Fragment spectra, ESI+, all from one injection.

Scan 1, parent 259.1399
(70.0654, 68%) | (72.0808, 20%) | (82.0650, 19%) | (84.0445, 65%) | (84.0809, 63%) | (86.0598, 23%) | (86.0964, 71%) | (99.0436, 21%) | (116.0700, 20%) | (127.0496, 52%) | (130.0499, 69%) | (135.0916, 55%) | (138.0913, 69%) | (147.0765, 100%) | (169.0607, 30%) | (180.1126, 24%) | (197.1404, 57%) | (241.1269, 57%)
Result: Tentative composition C10H19N4O4+. (p = 0.79). Retention time: 22 s.

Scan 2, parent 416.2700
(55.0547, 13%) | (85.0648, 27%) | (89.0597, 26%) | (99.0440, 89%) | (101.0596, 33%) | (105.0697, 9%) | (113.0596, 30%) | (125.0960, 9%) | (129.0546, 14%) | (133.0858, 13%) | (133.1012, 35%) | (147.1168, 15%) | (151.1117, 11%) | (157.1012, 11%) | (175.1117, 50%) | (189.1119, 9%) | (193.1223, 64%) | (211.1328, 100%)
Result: Fragments with one fitting formula: 133.1012 C10H13+, 101.0596 C5H9O2+, 99.0440 C5H7O2+. Retention time: 204 s.

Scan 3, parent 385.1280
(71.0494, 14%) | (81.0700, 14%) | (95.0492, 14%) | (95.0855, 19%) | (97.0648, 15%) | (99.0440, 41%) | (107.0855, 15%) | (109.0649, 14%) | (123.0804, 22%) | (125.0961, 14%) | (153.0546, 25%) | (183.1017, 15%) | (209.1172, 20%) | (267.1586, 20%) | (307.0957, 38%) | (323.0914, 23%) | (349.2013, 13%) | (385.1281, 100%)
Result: Tentative composition C21H21O7+. (p = 0.77). Retention time: 175 s.

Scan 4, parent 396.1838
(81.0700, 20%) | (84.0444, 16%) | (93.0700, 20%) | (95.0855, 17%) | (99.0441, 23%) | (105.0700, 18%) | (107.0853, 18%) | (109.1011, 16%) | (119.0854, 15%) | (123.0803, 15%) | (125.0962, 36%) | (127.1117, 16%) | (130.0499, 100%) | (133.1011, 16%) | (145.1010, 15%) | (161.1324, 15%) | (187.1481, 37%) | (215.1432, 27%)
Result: Ion C20H30NO5S+, likely [M+H]+ of C20H29NO5S; structure open. (p = 0.74). Retention time: 199 s.
Chance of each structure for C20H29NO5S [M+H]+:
- latrunculin B, CC1=CC(=O)OC2CC(CCC(C)C=CCC1)OC(O)(C1CSC(=O)N1)C2 0.43
- other 0.57

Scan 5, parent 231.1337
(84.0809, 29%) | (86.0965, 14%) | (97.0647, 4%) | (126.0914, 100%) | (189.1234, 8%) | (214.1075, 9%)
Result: [M+H]+ of C10H18N2O4, probably N,N'-Diacetyl-lysine, CC(=O)NCCCCC(NC(C)=O)C(=O)O. (p = 0.73). Retention time: 29 s.
Chance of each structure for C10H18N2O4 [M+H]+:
- N,N'-Diacetyl-lysine, CC(=O)NCCCCC(NC(C)=O)C(=O)O 0.73
- other 0.27

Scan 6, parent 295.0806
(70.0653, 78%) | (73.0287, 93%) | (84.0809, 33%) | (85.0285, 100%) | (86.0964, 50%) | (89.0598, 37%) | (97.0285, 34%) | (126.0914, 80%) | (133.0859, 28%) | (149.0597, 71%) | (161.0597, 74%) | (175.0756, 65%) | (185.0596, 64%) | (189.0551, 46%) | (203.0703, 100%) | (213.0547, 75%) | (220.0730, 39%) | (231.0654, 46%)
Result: Neutral losses: CH2O2 + H2O to 231.0654. Fragments with one fitting formula: 85.0285 C4H5O2+, 73.0287 C3H5O2+, 70.0653 C4H8N+. Retention time: 42 s.

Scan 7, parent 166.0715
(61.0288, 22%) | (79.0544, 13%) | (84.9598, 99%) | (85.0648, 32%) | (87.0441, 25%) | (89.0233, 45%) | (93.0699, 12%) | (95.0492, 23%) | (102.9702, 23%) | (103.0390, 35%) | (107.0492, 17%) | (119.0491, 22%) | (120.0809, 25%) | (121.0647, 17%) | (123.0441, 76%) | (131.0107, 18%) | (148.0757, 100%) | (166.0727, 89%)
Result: Tentative composition C6H8N5O+. This spectrum alone may not be enough to confirm it. Retention time: 22 s.

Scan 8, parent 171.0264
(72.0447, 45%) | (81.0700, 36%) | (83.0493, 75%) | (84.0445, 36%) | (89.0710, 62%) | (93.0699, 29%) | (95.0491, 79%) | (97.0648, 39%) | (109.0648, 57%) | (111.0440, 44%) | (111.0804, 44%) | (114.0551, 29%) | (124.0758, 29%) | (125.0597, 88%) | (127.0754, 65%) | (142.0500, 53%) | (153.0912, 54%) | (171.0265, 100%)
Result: Unknown. Retention time: 23 s.

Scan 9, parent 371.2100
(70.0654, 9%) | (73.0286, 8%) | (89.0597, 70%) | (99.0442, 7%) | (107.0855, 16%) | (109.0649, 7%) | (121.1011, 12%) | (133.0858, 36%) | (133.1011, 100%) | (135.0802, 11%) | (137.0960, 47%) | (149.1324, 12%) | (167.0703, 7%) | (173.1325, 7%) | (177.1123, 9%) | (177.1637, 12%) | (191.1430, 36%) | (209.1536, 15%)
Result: Fragments with one fitting formula: 137.0960 C9H13O+, 133.1011 C10H13+, 89.0597 C4H9O2+. Ranked ion formulas (unconfirmed): C18H32N2O4P+ (100% of fragment height). Retention time: 134 s.

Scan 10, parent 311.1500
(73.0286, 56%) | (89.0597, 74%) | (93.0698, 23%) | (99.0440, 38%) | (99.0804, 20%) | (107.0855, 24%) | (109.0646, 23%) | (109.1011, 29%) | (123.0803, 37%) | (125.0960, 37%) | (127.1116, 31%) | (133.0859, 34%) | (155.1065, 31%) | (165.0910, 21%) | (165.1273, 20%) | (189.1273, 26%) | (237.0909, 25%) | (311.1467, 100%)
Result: Fragments with one fitting formula: 99.0440 C5H7O2+, 89.0597 C4H9O2+, 73.0286 C3H5O2+. Retention time: 125 s.

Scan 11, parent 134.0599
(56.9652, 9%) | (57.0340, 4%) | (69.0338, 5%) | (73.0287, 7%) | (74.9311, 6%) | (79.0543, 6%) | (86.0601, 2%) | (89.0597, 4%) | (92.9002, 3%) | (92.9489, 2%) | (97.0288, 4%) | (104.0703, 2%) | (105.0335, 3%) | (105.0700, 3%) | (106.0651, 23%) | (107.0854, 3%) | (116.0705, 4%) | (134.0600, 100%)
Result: Neutral losses: CO to 106.0651. The ion is C8H8NO+. Retention time: 84 s.

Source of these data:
Source given for the study: environmental samples
Mass spectrometer: Q Exactive
Preparation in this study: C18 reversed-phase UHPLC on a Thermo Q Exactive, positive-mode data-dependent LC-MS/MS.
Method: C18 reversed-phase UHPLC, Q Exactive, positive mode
Project: EMP 500 Metabolomics
Accession: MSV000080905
